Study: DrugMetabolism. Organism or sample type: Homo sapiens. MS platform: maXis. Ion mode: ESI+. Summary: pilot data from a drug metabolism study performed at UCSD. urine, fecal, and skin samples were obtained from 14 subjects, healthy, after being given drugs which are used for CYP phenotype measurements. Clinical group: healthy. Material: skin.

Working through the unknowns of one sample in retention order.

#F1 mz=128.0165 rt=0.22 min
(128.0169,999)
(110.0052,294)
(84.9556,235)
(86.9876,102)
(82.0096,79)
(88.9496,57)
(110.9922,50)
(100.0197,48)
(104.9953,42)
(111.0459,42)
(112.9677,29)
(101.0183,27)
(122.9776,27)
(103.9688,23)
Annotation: Ion formula C5H6NOS+; adduct and structure open. A better scan would help confirm this.

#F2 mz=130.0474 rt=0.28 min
(130.0463,999) = C3H9NNaO3+ precursor
(84.0409,403) = C2H7NNaO+ (CH2O2 lost)
(128.0199,57)
(101.0121,37)
(92.0053,27)
(127.0335,25)
(118.9977,23)
(113.0845,22)
(85.0455,21)
(114.0214,21)
(84.0107,19)
(106.0365,18)
(93.0220,17)
(107.0163,17)
Annotation: Ion formula C3H9NNaO3+; adduct and structure open. A better scan would help confirm this. Confidence 0.94.

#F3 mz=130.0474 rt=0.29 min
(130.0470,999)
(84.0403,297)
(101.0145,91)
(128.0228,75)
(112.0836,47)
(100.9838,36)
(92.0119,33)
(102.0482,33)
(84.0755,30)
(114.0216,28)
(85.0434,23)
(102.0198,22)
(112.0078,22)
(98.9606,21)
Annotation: Ion formula C3H9NNaO3+; adduct and structure open. A better scan would help confirm this.
